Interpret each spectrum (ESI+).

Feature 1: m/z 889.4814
70.0655[100][C4H8N+] 229.1548[87][C11H21N2O3+] 383.2290[39] 217.1337[36][C13H17N2O+] 155.0815[28][C7H11N2O2+] 136.0757[20][C8H10NO+] 286.1762[18] 235.1442[17][C13H19N2O2+] 245.1285[15][C14H17N2O2+] 127.0866[14][C6H11N2O+] 263.1392[13][C14H19N2O3+] 72.0811[6][C4H10N+] 120.0808[6][C8H10N+] 183.1495[5][C10H19N2O+] 360.1916[3] 337.2245[3] 270.1449[3] 252.1343[3]
Which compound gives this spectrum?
Tentatively CCC(C)C(NC(=O)C1CCCN1C(=O)CNC(=O)C1CCCN1C(=O)C(Cc1ccccc1)NC(=O)C1CCCN1C(=O)C(Cc1ccc(O)cc1)NC(=O)C(N)C(C)C)C(=O)O or a related isomer (C46H64N8O10, [M+H]+). Likely class: Carboxylic acids and derivatives. Estimated probability 0.52. It comes off at 6.3 min.
Ranked candidates for C46H64N8O10 [M+H]+: CCC(C)C(NC(=O)C1CCCN1C(=O)CNC(=O)C1CCCN1C(=O)C(Cc1ccccc1)NC(=O)C1CCCN1C(=O)C(Cc1ccc(O)cc1)NC(=O)C(N)C(C)C)C(=O)O (0.23) | CCC(C)C(NC(=O)C1CCCN1C(=O)CNC(=O)C1CCCN1C(=O)C(Cc1ccccc1)NC(=O)C1CCCN1C(=O)C(NC(=O)C(N)Cc1ccc(O)cc1)C(C)C)C(=O)O (in silico) (0.03) | not listed (0.74)

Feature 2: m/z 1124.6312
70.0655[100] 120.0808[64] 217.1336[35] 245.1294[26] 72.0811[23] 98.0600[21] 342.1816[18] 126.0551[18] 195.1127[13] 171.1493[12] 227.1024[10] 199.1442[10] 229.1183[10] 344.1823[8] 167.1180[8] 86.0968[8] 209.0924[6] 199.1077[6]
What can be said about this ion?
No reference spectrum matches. No confident formula. By mass alone: 120.0808 C8H10N+, 86.0968 C5H12N+, 72.0811 C4H10N+, 70.0655 C4H8N+. It comes off at 6.3 min.

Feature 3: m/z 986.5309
70.0655[100][C4H8N+] 183.1494[65][C10H19N2O+] 155.0815[55][C7H11N2O2+] 217.1340[41][C13H17N2O+] 337.2235[40] 136.0757[27][C8H10NO+] 365.2188[19] 252.1349[17][C12H18N3O3+] 235.1442[17][C13H19N2O2+] 263.1395[15][C14H19N2O3+] 211.1448[14][C11H19N2O2+] 127.0866[10][C6H11N2O+] 245.1286[10][C14H17N2O2+] 240.1717[9][C12H22N3O2+] 72.0811[8][C4H10N+] 480.2824[7] 120.0805[6][C8H10N+] 86.0965[5][C5H12N+]
Best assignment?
Tentatively CCC(C)C(NC(=O)C1CCCN1C(=O)CNC(=O)C1CCCN1C(=O)C(Cc1ccccc1)NC(=O)C1CCCN1C(=O)C(Cc1ccc(O)cc1)NC(=O)C(N)C(C)C)C(=O)N1CCCC1C(=O)O or a related isomer (C51H71N9O11, [M+H]+). Estimated probability 0.52. It comes off at 6.3 min.
Ranked candidates for C51H71N9O11 [M+H]+: CCC(C)C(NC(=O)C1CCCN1C(=O)CNC(=O)C1CCCN1C(=O)C(Cc1ccccc1)NC(=O)C1CCCN1C(=O)C(Cc1ccc(O)cc1)NC(=O)C(N)C(C)C)C(=O)N1CCCC1C(=O)O (0.35) | not listed (0.65)

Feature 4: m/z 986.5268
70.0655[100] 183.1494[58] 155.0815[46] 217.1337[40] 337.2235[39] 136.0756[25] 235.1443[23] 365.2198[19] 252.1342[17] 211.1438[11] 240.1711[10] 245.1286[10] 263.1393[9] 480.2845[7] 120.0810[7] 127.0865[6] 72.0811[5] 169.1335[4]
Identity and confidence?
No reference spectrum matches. No confident formula. By mass alone: 120.0810 C8H10N+, 70.0655 C4H8N+. It comes off at 6.3 min.

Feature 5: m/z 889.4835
70.0655[100][C4H8N+] 229.1550[82][C11H21N2O3+] 217.1336[37][C13H17N2O+] 383.2289[36] 155.0815[30][C7H11N2O2+] 136.0758[21][C8H10NO+] 286.1765[16] 235.1438[16][C13H19N2O2+] 245.1285[15][C14H17N2O2+] 263.1391[13][C14H19N2O3+] 127.0862[13][C6H11N2O+] 120.0809[10][C8H10N+] 183.1497[7][C10H19N2O+] 72.0811[7][C4H10N+] 743.1082[3] 252.1328[3] 360.1926[3] 169.1342[3]
Annotation?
Tentatively CCC(C)C(NC(=O)C1CCCN1C(=O)CNC(=O)C1CCCN1C(=O)C(Cc1ccccc1)NC(=O)C1CCCN1C(=O)C(Cc1ccc(O)cc1)NC(=O)C(N)C(C)C)C(=O)O or a related isomer (C46H64N8O10, [M+H]+). Estimated probability 0.52. It comes off at 6.3 min.
Ranked candidates for C46H64N8O10 [M+H]+: CCC(C)C(NC(=O)C1CCCN1C(=O)CNC(=O)C1CCCN1C(=O)C(Cc1ccccc1)NC(=O)C1CCCN1C(=O)C(Cc1ccc(O)cc1)NC(=O)C(N)C(C)C)C(=O)O (0.23) | CCC(C)C(NC(=O)C1CCCN1C(=O)CNC(=O)C1CCCN1C(=O)C(Cc1ccccc1)NC(=O)C1CCCN1C(=O)C(NC(=O)C(N)Cc1ccc(O)cc1)C(C)C)C(=O)O (in silico) (0.03) | not listed (0.74)

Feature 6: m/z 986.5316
70.0655[100][C4H8N+] 183.1493[56][C10H19N2O+] 155.0816[45][C7H11N2O2+] 217.1337[41][C13H17N2O+] 337.2241[38] 136.0758[27][C8H10NO+] 365.2196[22] 235.1442[18][C13H19N2O2+] 252.1353[13][C12H18N3O3+] 245.1295[13][C14H17N2O2+] 263.1403[12][C14H19N2O3+] 211.1448[11][C11H19N2O2+] 480.2805[7] 240.1720[7] 120.0813[7][C8H10N+] 72.0813[5][C4H10N+] 86.0968[4][C5H12N+] 127.0871[4][C6H11N2O+]
Best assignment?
Tentatively CCC(C)C(NC(=O)C1CCCN1C(=O)CNC(=O)C1CCCN1C(=O)C(Cc1ccccc1)NC(=O)C1CCCN1C(=O)C(Cc1ccc(O)cc1)NC(=O)C(N)C(C)C)C(=O)N1CCCC1C(=O)O or a related isomer (C51H71N9O11, [M+H]+). Estimated probability 0.52. It comes off at 6.4 min.
Ranked candidates for C51H71N9O11 [M+H]+: CCC(C)C(NC(=O)C1CCCN1C(=O)CNC(=O)C1CCCN1C(=O)C(Cc1ccccc1)NC(=O)C1CCCN1C(=O)C(Cc1ccc(O)cc1)NC(=O)C(N)C(C)C)C(=O)N1CCCC1C(=O)O (0.35) | not listed (0.65)

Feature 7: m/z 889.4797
70.0655[100][C4H8N+] 229.1552[68][C11H21N2O3+] 217.1346[29][C13H17N2O+] 383.2280[25] 155.0818[23][C7H11N2O2+] 127.0867[15][C6H11N2O+] 136.0758[14][C8H10NO+] 235.1445[13][C13H19N2O2+] 245.1292[12][C14H17N2O2+] 72.0811[9][C4H10N+] 286.1758[8][C13H24N3O4+] 86.0965[8][C5H12N+] 183.1492[7][C10H19N2O+] 120.0815[7][C8H10N+] 383.3389[6][C21H43N4O2+] 751.0813[6] 494.2125[6] 466.5111[6]
What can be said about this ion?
Tentatively CCC(C)C(NC(=O)C1CCCN1C(=O)CNC(=O)C1CCCN1C(=O)C(Cc1ccccc1)NC(=O)C1CCCN1C(=O)C(Cc1ccc(O)cc1)NC(=O)C(N)C(C)C)C(=O)O or a related isomer (C46H64N8O10, [M+H]+). Likely class: Carboxylic acids and derivatives. Estimated probability 0.52. It comes off at 6.4 min.
Ranked candidates for C46H64N8O10 [M+H]+: CCC(C)C(NC(=O)C1CCCN1C(=O)CNC(=O)C1CCCN1C(=O)C(Cc1ccccc1)NC(=O)C1CCCN1C(=O)C(Cc1ccc(O)cc1)NC(=O)C(N)C(C)C)C(=O)O (0.23) | CCC(C)C(NC(=O)C1CCCN1C(=O)CNC(=O)C1CCCN1C(=O)C(Cc1ccccc1)NC(=O)C1CCCN1C(=O)C(NC(=O)C(N)Cc1ccc(O)cc1)C(C)C)C(=O)O (in silico) (0.03) | not listed (0.74)

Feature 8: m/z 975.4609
233.1285[100][C13H17N2O2+] 340.1253[98] 70.0655[85][C4H8N+] 261.1233[76][C14H17N2O3+] 212.0666[66][C8H10N3O4+] 229.0927[55] 376.1867[46] 195.0404[33] 323.0992[32] 487.1934[27] 116.0706[21][C5H10NO2+] 136.0759[20][C8H10NO+] 120.0811[15][C8H10N+] 279.1336[7][C14H19N2O4+] 101.0709[7][C4H9N2O+] 129.0662[7][C5H9N2O2+] 86.0966[6][C5H12N+] 183.1494[6][C10H19N2O+]
Which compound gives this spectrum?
C47H63N10O13+; most likely C47H62N10O13 as [M+H]+. No structure assigned. Estimated probability 0.86. It comes off at 6.5 min.

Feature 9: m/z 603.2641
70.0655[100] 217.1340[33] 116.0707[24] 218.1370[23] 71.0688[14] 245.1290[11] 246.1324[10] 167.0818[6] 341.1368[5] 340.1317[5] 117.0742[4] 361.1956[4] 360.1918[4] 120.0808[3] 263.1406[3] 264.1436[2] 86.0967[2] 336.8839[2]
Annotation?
Best ion formula, uncertain: C29H40N5O7S+. The selected precursor is its M+1 isotope peak. Estimated probability 0.51. It comes off at 6.6 min.

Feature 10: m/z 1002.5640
229.1550[100][C11H21N2O3+] 70.0655[95][C4H8N+] 136.0758[45][C8H10NO+] 217.1338[40][C13H17N2O+] 383.2291[35] 86.0966[33][C5H12N+] 185.1656[30][C10H21N2O+] 155.0819[29][C7H11N2O2+] 245.1295[22][C14H17N2O2+] 213.1605[21][C11H21N2O2+] 120.0809[16][C8H10N+] 127.0865[14][C6H11N2O+] 286.1769[13] 72.0811[13][C4H10N+] 183.1492[10][C10H19N2O+] 233.1290[8][C13H17N2O2+] 211.1451[7][C11H19N2O2+] 646.0648[6]
Which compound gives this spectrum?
C52H76N9O11+; most likely C52H75N9O11 as [M+H]+. No structure assigned. Estimated probability 0.78. It comes off at 6.6 min.

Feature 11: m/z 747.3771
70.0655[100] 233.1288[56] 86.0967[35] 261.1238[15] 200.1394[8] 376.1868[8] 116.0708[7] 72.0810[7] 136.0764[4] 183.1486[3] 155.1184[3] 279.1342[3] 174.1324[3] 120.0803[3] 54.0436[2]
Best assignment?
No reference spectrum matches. No confident formula. By mass alone: 116.0708 C5H10NO2+, 86.0967 C5H12N+, 72.0810 C4H10N+, 70.0655 C4H8N+. It comes off at 7.4 min.

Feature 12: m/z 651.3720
244.1294[100][C10H18N3O4+] 70.0655[73][C4H8N+] 147.0764[32][C5H11N2O3+] 309.1807[14] 227.1028[9] 130.0500[8][C5H8NO3+] 529.9708[3] 563.7203[3] 131.0183[2] 55.8983[2]
What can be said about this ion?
C31H51N6O9+; most likely C31H50N6O9 as [M+H]+. No structure assigned. Estimated probability 0.72. It comes off at 7.6 min.

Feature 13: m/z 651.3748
244.1294[100][C10H18N3O4+] 70.0655[89][C4H8N+] 147.0764[32][C5H11N2O3+] 309.1811[12] 130.0499[10][C5H8NO3+] 227.1033[6] 152.8731[2] 424.6634[2] 132.9813[2] 70.9165[2]
Identity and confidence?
Best ion formula, uncertain: C31H51N6O9+. Estimated probability 0.77. It comes off at 7.6 min.

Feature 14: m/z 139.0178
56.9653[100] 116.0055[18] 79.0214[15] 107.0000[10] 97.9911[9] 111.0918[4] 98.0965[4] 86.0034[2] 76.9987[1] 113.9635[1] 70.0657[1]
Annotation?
Probably not a sample metabolite as such: calcium adduct ion, CaC4H7N2O+. Estimated probability 0.92. It comes off at 7.8 min.

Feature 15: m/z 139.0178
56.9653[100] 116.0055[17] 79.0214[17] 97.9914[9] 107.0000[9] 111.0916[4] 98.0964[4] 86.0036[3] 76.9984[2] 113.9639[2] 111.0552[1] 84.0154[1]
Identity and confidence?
Probably not a sample metabolite as such: calcium adduct ion, CaC4H7N2O+. Estimated probability 0.92. It comes off at 7.9 min.

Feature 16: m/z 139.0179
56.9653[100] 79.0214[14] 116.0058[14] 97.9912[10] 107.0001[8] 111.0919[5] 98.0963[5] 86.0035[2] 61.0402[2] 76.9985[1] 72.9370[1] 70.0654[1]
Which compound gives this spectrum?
Probably not a sample metabolite as such: calcium adduct ion, CaC4H7N2O+. Estimated probability 0.92. It comes off at 8.0 min.

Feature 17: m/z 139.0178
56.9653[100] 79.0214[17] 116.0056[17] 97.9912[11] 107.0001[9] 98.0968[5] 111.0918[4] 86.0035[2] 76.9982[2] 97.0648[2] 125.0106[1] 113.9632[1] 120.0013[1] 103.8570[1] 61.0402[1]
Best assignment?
Probably not a sample metabolite as such: calcium adduct ion, CaC4H7N2O+. Estimated probability 0.92. It comes off at 8.0 min.

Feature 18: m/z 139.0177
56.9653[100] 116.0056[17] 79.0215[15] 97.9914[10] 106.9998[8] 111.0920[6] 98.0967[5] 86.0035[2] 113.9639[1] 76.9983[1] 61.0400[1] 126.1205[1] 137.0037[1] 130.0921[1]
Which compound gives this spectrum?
Probably not a sample metabolite as such: calcium adduct ion, CaC4H7N2O+. Estimated probability 0.92. It comes off at 8.1 min.

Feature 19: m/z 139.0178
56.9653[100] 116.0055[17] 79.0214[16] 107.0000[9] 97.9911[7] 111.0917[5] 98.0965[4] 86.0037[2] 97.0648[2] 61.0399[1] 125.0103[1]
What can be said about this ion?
Probably not a sample metabolite as such: calcium adduct ion, CaC4H7N2O+. Estimated probability 0.92. It comes off at 8.2 min.

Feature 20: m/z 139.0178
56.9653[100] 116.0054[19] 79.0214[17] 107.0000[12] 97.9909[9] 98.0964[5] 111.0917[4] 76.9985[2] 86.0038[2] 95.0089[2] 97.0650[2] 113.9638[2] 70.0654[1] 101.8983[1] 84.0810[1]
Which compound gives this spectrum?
Probably not a sample metabolite as such: calcium adduct ion, CaC4H7N2O+. Estimated probability 0.92. It comes off at 8.3 min.

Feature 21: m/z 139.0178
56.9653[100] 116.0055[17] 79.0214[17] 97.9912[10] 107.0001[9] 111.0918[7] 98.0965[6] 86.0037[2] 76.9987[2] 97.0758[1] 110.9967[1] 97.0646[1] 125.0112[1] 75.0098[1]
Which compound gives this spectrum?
Probably not a sample metabolite as such: calcium adduct ion, CaC4H7N2O+. Estimated probability 0.92. It comes off at 8.4 min.

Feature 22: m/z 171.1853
100.1121[100][C6H14N+ loss of C4H9N] 142.1465[40] 72.0811[13][C4H10N+ loss of C6H13N] 130.0498[13] 171.1856[12][C10H23N2+ (precursor)] 113.1073[11][C6H13N2+ loss of C4H10] 130.0078[10] 84.0445[10] 148.0186[8] 97.0077[8] 86.0965[6][C5H12N+ loss of C5H11N] 120.0235[5] 128.1435[2] 89.0711[2] 98.0966[2] 78.9973[2] 102.0133[1] 141.1385[1]
Which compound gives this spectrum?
C10H23N2+; most likely C10H22N2 as [M+H]+. No structure assigned. Estimated probability 0.73. It comes off at 8.4 min.

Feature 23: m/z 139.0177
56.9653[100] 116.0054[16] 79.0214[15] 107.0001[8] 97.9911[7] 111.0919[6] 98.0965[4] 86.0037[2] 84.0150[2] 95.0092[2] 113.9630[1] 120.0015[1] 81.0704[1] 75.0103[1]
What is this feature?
Probably not a sample metabolite as such: calcium adduct ion, CaC4H7N2O+. Estimated probability 0.92. It comes off at 8.5 min.

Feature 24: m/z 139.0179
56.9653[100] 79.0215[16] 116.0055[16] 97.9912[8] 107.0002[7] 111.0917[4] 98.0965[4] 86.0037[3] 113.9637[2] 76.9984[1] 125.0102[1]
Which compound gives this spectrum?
Probably not a sample metabolite as such: calcium adduct ion, CaC4H7N2O+. Estimated probability 0.92. It comes off at 8.5 min.

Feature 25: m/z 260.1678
260.1681[100][C13H26NO2S+ (precursor)] 243.1415[69][C13H23O2S+ loss of NH3] 156.1748[56][C10H22N+] 95.0856[27][C7H11+] 81.0701[27][C6H9+] 214.1625[26][C12H24NS+ loss of CH2O2] 87.0264[25][C4H7S+] 101.0421[16][C5H9S+] 83.0857[13][C6H11+] 69.0703[11][C5H9+] 67.0547[10][C5H7+] 76.0217[10][C2H6NS+] 58.9955[8][C2H3S+] 55.0547[7][C4H7+] 172.9520[7] 97.1012[6][C7H13+] 116.0528[6][C5H10NS+] 86.9900[6][C3H3OS+]
Identity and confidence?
[M+H]+ of C13H25NO2S; best candidate, uncertain: 2-nonyl-1,3-thiazolidine-4-carboxylic acid, CCCCCCCCCC1NC(C(=O)O)CS1. Estimated probability 0.58. It comes off at 8.6 min.
Ranked candidates for C13H25NO2S [M+H]+: 2-nonyl-1,3-thiazolidine-4-carboxylic acid, CCCCCCCCCC1NC(C(=O)O)CS1 (0.58) | not listed (0.42)

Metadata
Acquired on: Q Exactive
Preparation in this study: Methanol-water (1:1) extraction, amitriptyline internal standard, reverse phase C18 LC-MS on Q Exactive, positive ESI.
Sample metadata: extract: methanol-water (1:1); time: 6 h; medium: diluted BHI; run type: medium control; setting: anaerobic; method: C18 reverse phase, positive ESI, Q Exactive; treatment: IQ
Title: Bacteroides thetaiotaomicron
Keywords: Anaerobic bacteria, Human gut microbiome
